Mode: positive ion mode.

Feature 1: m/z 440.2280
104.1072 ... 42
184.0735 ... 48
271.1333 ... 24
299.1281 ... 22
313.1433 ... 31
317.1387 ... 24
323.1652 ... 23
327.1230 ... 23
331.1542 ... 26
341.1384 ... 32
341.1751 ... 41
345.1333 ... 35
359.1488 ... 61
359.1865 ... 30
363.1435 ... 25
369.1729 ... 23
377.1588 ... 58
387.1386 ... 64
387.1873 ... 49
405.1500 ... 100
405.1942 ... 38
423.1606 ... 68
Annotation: Small ions: 104.1072 C5H14NO+. Eluted at 5.5 min.

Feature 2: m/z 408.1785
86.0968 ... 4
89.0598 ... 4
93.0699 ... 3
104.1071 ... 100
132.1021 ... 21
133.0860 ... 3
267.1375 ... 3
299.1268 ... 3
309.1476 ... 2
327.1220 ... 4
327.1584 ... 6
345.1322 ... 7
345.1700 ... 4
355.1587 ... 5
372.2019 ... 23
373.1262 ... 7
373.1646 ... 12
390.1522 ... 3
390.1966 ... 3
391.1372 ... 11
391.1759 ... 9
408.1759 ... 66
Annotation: Neutral losses: HCl to 372.2019. Small ions: 132.1021 C6H14NO2+, 104.1071 C5H14NO+. Eluted at 5.1 min.

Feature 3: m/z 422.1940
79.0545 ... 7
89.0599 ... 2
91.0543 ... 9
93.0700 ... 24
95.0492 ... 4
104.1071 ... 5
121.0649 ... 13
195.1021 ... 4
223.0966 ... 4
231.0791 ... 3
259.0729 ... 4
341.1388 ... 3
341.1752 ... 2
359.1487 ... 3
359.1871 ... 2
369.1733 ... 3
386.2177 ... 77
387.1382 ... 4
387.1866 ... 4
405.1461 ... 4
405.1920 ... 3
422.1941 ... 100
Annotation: Neutral losses: HCl to 386.2177. Small ions: 121.0649 C8H9O+, 104.1071 C5H14NO+, 93.0700 C7H9+, 91.0543 C7H7+, 79.0545 C6H7+. Eluted at 5.8 min.

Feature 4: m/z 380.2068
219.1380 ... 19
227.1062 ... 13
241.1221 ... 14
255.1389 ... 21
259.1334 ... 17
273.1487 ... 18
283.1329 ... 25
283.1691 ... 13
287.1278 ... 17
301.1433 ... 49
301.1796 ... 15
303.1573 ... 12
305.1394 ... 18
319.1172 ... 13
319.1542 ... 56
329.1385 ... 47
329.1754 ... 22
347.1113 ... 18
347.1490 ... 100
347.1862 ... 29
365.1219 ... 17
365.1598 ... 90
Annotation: Ion C20H30NO6+, likely [M+NH4]+ of C20H26O6; structure open. Eluted at 5.6 min.

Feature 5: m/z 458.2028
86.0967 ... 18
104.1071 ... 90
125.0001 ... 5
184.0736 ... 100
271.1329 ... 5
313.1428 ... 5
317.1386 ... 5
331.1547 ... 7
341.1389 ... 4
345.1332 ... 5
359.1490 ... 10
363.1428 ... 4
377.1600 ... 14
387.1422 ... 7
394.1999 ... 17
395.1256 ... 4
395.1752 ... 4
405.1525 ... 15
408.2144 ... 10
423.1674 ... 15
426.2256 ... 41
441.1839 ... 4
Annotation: Small ions: 104.1071 C5H14NO+, 86.0967 C5H12N+. Eluted at 5.2 min.

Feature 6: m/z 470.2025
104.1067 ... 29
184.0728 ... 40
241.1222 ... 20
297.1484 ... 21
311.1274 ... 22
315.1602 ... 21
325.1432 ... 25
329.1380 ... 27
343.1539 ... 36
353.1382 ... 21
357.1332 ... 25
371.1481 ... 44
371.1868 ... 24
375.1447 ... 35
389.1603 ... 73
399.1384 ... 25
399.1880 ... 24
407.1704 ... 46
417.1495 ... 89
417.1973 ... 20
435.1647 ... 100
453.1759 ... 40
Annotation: Neutral losses: NH3 to 453.1759, H2O + NH3 to 435.1647. Small ions: 104.1067 C5H14NO+. Eluted at 5.1 min.

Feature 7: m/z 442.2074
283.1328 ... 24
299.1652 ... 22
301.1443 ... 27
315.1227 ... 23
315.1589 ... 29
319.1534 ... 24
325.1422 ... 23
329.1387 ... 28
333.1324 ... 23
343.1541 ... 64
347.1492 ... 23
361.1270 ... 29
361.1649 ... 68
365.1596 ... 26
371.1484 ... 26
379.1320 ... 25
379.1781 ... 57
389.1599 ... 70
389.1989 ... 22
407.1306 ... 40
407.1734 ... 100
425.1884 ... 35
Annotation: Ion C21H32NO9+, likely [M+NH4]+ of C21H28O9; structure open. Eluted at 5.5 min.
Assigned peaks: 389.1599 = C21H25O7+ (2 H2O + NH3 lost) | 371.1484 = C21H23O6+ (H9NO3 lost) | 365.1596 = C19H25O7+ (C2H7NO2 lost) | 361.1649 = C20H25O6+ (CH7NO3 lost) | 347.1492 = C19H23O6+ (C2H9NO3 lost) | 343.1541 = C20H23O5+ (CH9NO4 lost) | 329.1387 = C19H21O5+ | 319.1534 = C18H23O5+ | 315.1589 = C19H23O4+ | 315.1227 = C18H19O5+ | 301.1443 = C18H21O4+ | 299.1652 = C19H23O3+ | 283.1328 = C18H19O3+

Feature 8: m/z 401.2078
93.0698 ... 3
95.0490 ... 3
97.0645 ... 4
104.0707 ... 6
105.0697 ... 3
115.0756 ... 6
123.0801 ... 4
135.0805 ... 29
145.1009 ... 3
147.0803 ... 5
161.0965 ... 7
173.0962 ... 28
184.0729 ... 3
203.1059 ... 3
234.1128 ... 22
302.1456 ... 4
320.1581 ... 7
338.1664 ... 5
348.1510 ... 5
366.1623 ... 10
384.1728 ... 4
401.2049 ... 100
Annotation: Formula candidates: C22H29N2O5+, score 0.19. Small ions: 147.0803 C10H11O+, 145.1009 C11H13+, 135.0805 C9H11O+, 123.0801 C8H11O+, 115.0756 C6H11O2+, 105.0697 C8H9+, 104.0707 C4H10NO2+, 97.0645 C6H9O+, 95.0490 C6H7O+, 93.0698 C7H9+. Eluted at 5.9 min.

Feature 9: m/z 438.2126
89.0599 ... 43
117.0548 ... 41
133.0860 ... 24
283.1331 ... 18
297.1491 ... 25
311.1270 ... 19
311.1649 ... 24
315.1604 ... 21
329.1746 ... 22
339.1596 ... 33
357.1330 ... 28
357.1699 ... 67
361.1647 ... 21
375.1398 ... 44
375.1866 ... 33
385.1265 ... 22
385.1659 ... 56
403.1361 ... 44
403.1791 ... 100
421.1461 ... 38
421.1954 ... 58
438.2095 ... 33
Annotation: Ion C22H32NO8+, likely [M+NH4]+ of C22H28O8; structure open. Eluted at 5.6 min.
Assigned peaks: 438.2095 = C22H32NO8+ precursor | 385.1659 = C22H25O6+ (2 H2O + NH3 lost) | 361.1647 = C20H25O6+ (C2H7NO2 lost) | 357.1699 = C21H25O5+ (CH7NO3 lost) | 357.1330 = C20H21O6+ (C2H11NO2 lost) | 339.1596 = C21H23O4+ (CH9NO4 lost) | 329.1746 = C20H25O4+ | 315.1604 = C19H23O4+ | 311.1649 = C20H23O3+ | 297.1491 = C19H21O3+ | 133.0860 = C6H13O3+ | 117.0548 = C5H9O3+ | 89.0599 = C4H9O2+

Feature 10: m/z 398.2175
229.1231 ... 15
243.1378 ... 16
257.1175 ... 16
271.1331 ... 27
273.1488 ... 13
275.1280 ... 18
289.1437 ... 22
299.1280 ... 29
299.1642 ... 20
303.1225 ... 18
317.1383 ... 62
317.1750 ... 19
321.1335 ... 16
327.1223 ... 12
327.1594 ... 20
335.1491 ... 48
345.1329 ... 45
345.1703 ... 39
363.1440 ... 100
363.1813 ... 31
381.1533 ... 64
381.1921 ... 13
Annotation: Ion C20H32NO7+, likely [M+NH4]+ of C20H28O7; structure open. Eluted at 5.4 min.
Assigned peaks: 381.1921 = C20H29O7+ (NH3 lost) | 363.1813 = C20H27O6+ (H2O + NH3 lost) | 345.1703 = C20H25O5+ (2 H2O + NH3 lost) | 335.1491 = C18H23O6+ (C2H9NO lost) | 327.1594 = C20H23O4+ (H9NO3 lost) | 321.1335 = C17H21O6+ (C3H11NO lost) | 317.1750 = C19H25O4+ (CH7NO3 lost) | 317.1383 = C18H21O5+ (C2H11NO2 lost) | 303.1225 = C17H19O5+ (C3H13NO2 lost) | 299.1642 = C19H23O3+ (CH9NO4 lost) | 299.1280 = C18H19O4+ (C2H13NO3 lost) | 289.1437 = C17H21O4+ | 273.1488 = C17H21O3+ | 271.1331 = C17H19O3+

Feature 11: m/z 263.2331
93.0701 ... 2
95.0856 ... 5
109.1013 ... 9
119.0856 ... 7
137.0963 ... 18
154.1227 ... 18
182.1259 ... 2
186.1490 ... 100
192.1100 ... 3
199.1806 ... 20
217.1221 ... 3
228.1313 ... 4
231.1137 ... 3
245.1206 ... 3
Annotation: Formula candidates: C13H31N2O3+, score 0.22. Eluted at 5.7 min.

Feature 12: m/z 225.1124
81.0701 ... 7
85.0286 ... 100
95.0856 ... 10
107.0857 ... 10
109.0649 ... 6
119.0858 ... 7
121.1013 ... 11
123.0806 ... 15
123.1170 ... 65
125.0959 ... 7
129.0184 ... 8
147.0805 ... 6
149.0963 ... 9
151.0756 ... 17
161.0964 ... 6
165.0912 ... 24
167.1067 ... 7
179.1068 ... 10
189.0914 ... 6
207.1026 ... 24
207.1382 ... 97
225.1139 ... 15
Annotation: Ion C12H17O4+, likely [M+H]+ of C12H16O4; structure open. Eluted at 5.8 min.
Assigned peaks: 225.1139 = C12H17O4+ precursor | 207.1026 = C12H15O3+ (H2O lost) | 189.0914 = C12H13O2+ (2 H2O lost) | 179.1068 = C11H15O2+ (CH2O2 lost) | 167.1067 = C10H15O2+ (C2H2O2 lost) | 165.0912 = C10H13O2+ (C2H4O2 lost) | 161.0964 = C11H13O+ (CH2O2 + H2O lost) | 151.0756 = C9H11O2+ (C3H6O2 lost) | 149.0963 = C10H13O+ (C2H4O3 lost) | 147.0805 = C10H11O+ (C2H6O3 lost) | 129.0184 = C5H5O4+ (C7H12 lost) | 125.0959 = C8H13O+ | 123.1170 = C9H15+ | 123.0806 = C8H11O+ | 121.1013 = C9H13+ | 119.0858 = C9H11+ | 109.0649 = C7H9O+ | 107.0857 = C8H11+ | 95.0856 = C7H11+ | 85.0286 = C4H5O2+ | 81.0701 = C6H9+

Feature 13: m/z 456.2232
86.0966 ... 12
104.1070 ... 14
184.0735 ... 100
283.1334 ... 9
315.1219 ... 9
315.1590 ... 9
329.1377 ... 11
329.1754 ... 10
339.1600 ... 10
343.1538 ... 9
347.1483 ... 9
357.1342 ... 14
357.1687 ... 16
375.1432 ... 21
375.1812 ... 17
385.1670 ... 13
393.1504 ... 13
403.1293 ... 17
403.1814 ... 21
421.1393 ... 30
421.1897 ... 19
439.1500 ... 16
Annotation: Formula candidates: C22H34NO9+, score 0.37. Small ions: 104.1070 C5H14NO+, 86.0966 C5H12N+. Eluted at 5.4 min.

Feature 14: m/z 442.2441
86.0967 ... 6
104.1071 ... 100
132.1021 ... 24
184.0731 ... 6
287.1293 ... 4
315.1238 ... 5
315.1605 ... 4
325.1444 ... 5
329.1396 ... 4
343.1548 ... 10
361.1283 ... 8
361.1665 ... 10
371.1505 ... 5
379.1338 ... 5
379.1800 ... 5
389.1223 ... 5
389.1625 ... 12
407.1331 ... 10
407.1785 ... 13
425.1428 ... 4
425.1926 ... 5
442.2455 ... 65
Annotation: Ion formula probably C22H36NO8+. The call may need more than this one scan. Eluted at 5.1 min.
Assigned peaks: 442.2455 = C22H36NO8+ precursor | 343.1548 = C20H23O5+ (C2H13NO3 lost) | 329.1396 = C19H21O5+ | 325.1444 = C20H21O4+

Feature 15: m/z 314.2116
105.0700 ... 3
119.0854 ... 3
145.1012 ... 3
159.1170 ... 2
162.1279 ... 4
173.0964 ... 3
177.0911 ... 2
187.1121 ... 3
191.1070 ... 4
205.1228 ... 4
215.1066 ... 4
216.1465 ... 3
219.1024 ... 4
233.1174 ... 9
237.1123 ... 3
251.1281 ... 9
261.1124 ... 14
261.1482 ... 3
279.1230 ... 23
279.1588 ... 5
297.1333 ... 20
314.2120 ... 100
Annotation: Small ions: 162.1279 C11H16N+, 159.1170 C12H15+, 145.1012 C11H13+, 119.0854 C9H11+, 105.0700 C8H9+. Eluted at 5.0 min.

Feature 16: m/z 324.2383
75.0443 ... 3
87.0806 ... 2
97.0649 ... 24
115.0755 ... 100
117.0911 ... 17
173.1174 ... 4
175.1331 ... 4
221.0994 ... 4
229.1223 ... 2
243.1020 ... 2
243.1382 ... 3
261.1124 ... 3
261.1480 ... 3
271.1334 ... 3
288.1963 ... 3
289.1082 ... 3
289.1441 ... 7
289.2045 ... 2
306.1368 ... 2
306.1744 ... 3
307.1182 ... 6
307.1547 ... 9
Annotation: Ion C15H34NO6+, likely [M+NH4]+ of C15H30O6; structure open. This scan alone may not settle the call. Eluted at 5.4 min.
Assigned peaks: 173.1174 = C9H17O3+ | 117.0911 = C6H13O2+ | 115.0755 = C6H11O2+ | 97.0649 = C6H9O+

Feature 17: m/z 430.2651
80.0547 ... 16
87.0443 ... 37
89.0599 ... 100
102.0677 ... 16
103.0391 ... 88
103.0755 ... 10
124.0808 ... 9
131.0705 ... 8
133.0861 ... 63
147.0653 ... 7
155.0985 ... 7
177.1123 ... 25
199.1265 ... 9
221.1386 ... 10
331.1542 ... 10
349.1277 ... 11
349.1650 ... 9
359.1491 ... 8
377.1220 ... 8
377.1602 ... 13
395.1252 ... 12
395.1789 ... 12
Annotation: Ion C18H40NO10+, likely [M+NH4]+ of C18H36O10; structure open. Eluted at 5.1 min.
Candidates for C18H36O10 [M+NH4]+, with the chance of each: CCOC(=O)COCCOCCOCCOCCOCCOCCOCCO 0.06 | COC(=O)CCOCCOCCOCCOCCOCCOCCOCCO 0.06 | not listed 0.88
Assigned peaks: 221.1386 = C10H21O5+ | 177.1123 = C8H17O4+ | 147.0653 = C6H11O4+ | 133.0861 = C6H13O3+ | 131.0705 = C6H11O3+ | 103.0755 = C5H11O2+ | 103.0391 = C4H7O3+ | 89.0599 = C4H9O2+ | 87.0443 = C4H7O2+

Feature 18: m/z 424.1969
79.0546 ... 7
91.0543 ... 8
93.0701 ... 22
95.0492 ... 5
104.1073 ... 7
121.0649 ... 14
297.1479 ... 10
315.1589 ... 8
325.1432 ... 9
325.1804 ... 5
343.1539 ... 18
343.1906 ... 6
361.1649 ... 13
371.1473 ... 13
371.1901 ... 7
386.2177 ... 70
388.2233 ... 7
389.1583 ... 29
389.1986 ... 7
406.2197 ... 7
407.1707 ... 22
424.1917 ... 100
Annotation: Neutral losses: NH3 to 407.1707. Small ions: 121.0649 C8H9O+, 104.1073 C5H14NO+, 95.0492 C6H7O+, 93.0701 C7H9+, 91.0543 C7H7+, 79.0546 C6H7+. Eluted at 5.8 min.

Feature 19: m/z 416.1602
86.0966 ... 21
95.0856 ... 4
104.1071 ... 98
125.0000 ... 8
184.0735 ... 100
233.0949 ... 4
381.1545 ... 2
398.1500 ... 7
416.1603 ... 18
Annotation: Formula candidates: C20H28NNaO5P+, score 0.10; C15H32NO8P2+, score 0.09. Small ions: 104.1071 C5H14NO+, 86.0966 C5H12N+. Eluted at 5.3 min.

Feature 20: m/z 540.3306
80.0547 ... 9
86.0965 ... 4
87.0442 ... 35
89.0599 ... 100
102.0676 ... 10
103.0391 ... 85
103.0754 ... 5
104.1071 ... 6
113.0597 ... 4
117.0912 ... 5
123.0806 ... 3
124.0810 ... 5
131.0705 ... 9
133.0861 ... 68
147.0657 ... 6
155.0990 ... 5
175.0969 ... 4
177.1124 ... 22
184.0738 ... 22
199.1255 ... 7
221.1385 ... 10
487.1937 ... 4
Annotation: Formula candidates: C25H51NO9P+, score 0.32. Small ions: 147.0657 C6H11O4+, 133.0861 C6H13O3+, 131.0705 C6H11O3+, 104.1071 C5H14NO+, 103.0754 C5H11O2+, 103.0391 C4H7O3+, 89.0599 C4H9O2+, 87.0442 C4H7O2+. Eluted at 5.5 min.

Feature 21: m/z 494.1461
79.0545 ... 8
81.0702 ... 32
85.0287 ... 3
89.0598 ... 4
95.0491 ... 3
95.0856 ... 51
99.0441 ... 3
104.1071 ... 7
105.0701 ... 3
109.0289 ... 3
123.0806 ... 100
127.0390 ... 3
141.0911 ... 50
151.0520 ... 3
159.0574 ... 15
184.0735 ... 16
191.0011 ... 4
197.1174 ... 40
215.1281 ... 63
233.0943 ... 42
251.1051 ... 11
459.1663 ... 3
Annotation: Small ions: 141.0911 C8H13O2+, 123.0806 C8H11O+, 104.1071 C5H14NO+, 95.0856 C7H11+, 81.0702 C6H9+, 79.0545 C6H7+. Eluted at 5.3 min.

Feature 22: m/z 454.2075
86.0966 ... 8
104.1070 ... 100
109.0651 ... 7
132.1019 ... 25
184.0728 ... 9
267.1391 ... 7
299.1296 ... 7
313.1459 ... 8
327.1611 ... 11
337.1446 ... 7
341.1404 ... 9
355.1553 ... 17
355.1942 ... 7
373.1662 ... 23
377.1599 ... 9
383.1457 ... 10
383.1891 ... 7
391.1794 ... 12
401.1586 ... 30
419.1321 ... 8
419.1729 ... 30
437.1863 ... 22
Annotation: Ion formula probably C22H32NO9+. Eluted at 5.5 min.
Assigned peaks: 377.1599 = C20H25O7+ (C2H7NO2 lost) | 355.1553 = C21H23O5+ (CH9NO4 lost) | 337.1446 = C21H21O4+ | 109.0651 = C7H9O+

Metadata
Source given for the study: Ocean Environmental Samples
Acquired on: Q Exactive
Study design: Environmental ocean samples collected (EcoHAB, MBARI) were profiled by untargeted LC-MS on a Q Exactive. Domoic acid and related toxin standards, blanks and QC runs were included. No experimental comparison is designed.
Method: Q Exactive
Dataset: 220420 EcoHABMBARI0421 EnvMetabOrbi
